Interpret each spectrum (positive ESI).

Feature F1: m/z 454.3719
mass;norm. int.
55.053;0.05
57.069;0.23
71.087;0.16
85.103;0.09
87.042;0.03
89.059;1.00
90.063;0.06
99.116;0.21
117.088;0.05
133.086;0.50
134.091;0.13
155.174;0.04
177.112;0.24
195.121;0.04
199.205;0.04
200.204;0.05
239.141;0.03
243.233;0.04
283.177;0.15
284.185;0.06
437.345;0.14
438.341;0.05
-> [M+NH4]+ of C23H48O7; a weak lead is CCCCCCCCCCCOCCOCCOCCOCCOCCOCCO or something close to it. Class: Organooxygen compounds. Estimated probability 0.65. Eluted at 2.5 min.
Ranked candidates for C23H48O7 [M+NH4]+: CCCCCCCCCCCOCCOCCOCCOCCOCCOCCO: 65%; other: 35%
Peaks: m/z 438.341 C22H48NO7+ (loss of CH4); m/z 437.345 C23H49O7+ (loss of NH3); m/z 283.177 C12H27O7+; m/z 199.205 C13H27O+; m/z 195.121 C8H19O5+; m/z 177.112 C8H17O4+; m/z 133.086 C6H13O3+; m/z 99.116 C7H15+; m/z 89.059 C4H9O2+; m/z 57.069 C4H9+; m/z 55.053 C4H7+

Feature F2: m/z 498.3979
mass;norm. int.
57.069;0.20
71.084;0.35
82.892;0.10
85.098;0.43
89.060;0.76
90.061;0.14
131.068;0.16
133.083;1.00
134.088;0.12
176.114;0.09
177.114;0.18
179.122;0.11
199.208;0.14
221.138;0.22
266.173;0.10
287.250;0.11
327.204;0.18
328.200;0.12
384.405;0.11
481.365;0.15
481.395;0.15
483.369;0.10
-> Ion formula C25H56NO8+; adduct and structure open. This scan alone may not settle the call. Much of the strong signal is not assigned to this ion. Eluted at 2.5 min.

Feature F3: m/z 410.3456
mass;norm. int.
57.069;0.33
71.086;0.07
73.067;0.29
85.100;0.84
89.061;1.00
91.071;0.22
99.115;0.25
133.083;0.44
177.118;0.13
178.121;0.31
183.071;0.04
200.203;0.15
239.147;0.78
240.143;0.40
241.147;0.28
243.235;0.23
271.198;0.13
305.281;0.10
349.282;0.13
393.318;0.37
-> Ion formula C21H48NO6+; adduct and structure open. Another ion of the same compound would help confirm this. Eluted at 2.5 min.

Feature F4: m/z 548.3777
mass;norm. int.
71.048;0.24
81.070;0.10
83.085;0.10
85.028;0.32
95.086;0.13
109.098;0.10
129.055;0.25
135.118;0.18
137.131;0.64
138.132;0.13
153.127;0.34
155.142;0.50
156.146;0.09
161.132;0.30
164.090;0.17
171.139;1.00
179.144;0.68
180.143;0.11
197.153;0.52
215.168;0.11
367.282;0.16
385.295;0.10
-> C28H54NO9+; most likely C28H50O9 as [M+NH4]+. No structure assigned. Class: Fatty Acyls. Estimated probability 0.95. Eluted at 2.6 min.
Ranked candidates for C28H50O9 [M+NH4]+: CCCCCCC=CCC(CC(=O)OC(CCCCCCC)CC(=O)O)OC1OC(C)C(O)C(O)C1O: 29%; CCCCCCC=CCC(CC(=O)O)OC(=O)CC(CCCCCCC)OC1OC(C)C(O)C(O)C1O (in silico): 4%; other: 67%
Peaks: m/z 385.295 C22H41O5+; m/z 367.282 C22H39O4+; m/z 197.153 C12H21O2+; m/z 179.144 C12H19O+; m/z 171.139 C10H19O2+; m/z 164.090 C6H14NO4+; m/z 161.132 C12H17+; m/z 155.142 C10H19O+; m/z 153.127 C10H17O+; m/z 137.131 C10H17+; m/z 135.118 C10H15+; m/z 129.055 C6H9O3+; m/z 95.086 C7H11+; m/z 85.028 C4H5O2+; m/z 83.085 C6H11+; m/z 81.070 C6H9+; m/z 71.048 C4H7O+

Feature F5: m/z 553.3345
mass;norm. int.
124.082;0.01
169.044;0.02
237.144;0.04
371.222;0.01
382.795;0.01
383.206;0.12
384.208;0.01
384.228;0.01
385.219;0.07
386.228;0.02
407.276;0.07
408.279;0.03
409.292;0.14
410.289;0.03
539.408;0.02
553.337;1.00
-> C28H50NaO9+; most likely C28H50O9 as [M+Na]+. No structure assigned. Class: Fatty Acyls. This scan alone may not settle the call. Estimated probability 0.93. Eluted at 2.6 min.
Ranked candidates for C28H50O9 [M+Na]+: CCCCCCC=CCC(CC(=O)OC(CCCCCCC)CC(=O)O)OC1OC(C)C(O)C(O)C1O: 30%; CCCCC=CCC(CC(=O)OC(CCCCCCCCC)CC(=O)O)OC1OC(C)C(O)C(O)C1O: 5%; other: 65%
Peaks: m/z 553.337 precursor; m/z 407.276 C22H40NaO5+; m/z 237.144 C12H22NaO3+

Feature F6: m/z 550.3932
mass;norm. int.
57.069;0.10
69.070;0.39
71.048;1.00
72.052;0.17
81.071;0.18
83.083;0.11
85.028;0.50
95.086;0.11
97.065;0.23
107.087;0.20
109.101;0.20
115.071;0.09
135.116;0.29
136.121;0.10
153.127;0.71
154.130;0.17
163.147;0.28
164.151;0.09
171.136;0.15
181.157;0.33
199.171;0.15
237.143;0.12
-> C28H56NO9+; most likely C28H52O9 as [M+NH4]+. No structure assigned. Class: Fatty Acyls. This scan alone may not settle the call. Estimated probability 0.92. Eluted at 2.6 min.
Ranked candidates for C28H52O9 [M+NH4]+: CCCCCCCCCC(CC(=O)OC(CCCCCCC)CC(=O)O)OC1OC(C)C(O)C(O)C1O: 23%; CCCCCCCCCC(CC(=O)O)OC(=O)CC(CCCCCCC)OC1OC(C)C(O)C(O)C1O: 22%; other: 55%
Peaks: m/z 181.157 C12H21O+; m/z 171.136 C10H19O2+; m/z 163.147 C12H19+; m/z 153.127 C10H17O+; m/z 135.116 C10H15+; m/z 109.101 C8H13+; m/z 107.087 C8H11+; m/z 97.065 C6H9O+; m/z 95.086 C7H11+; m/z 85.028 C4H5O2+; m/z 81.071 C6H9+; m/z 71.048 C4H7O+; m/z 69.070 C5H9+; m/z 57.069 C4H9+

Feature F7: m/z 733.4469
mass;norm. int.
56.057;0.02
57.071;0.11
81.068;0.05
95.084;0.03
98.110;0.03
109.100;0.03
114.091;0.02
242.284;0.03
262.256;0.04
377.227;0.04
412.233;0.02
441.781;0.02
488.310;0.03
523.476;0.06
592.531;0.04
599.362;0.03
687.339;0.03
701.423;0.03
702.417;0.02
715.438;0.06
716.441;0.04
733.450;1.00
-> Precursor loses H2O to 715.438, CH4O to 701.423. Eluted at 2.6 min.

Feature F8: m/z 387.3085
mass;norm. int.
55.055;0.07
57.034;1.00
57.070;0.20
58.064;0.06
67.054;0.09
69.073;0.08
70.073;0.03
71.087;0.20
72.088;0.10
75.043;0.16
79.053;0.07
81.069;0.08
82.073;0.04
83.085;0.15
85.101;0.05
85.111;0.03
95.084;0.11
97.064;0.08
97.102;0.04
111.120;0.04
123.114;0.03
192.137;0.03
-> C22H43O5+; most likely C22H42O5 as [M+H]+. No structure assigned. Estimated probability 0.81. Eluted at 2.7 min.
Peaks: m/z 97.064 C6H9O+; m/z 95.084 C7H11+; m/z 85.101 C6H13+; m/z 83.085 C6H11+; m/z 81.069 C6H9+; m/z 79.053 C6H7+; m/z 75.043 C3H7O2+; m/z 67.054 C5H7+; m/z 57.070 C4H9+; m/z 57.034 C3H5O+; m/z 55.055 C4H7+

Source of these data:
Organism: Antarctic bacteria
Acquired on: Agilent QTOF
Study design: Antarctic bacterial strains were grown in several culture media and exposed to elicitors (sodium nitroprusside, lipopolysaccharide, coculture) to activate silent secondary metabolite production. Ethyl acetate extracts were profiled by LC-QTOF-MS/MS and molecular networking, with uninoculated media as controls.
Run details: medium: ISP4; treatment: sodium nitroprusside (SNP)
Dataset: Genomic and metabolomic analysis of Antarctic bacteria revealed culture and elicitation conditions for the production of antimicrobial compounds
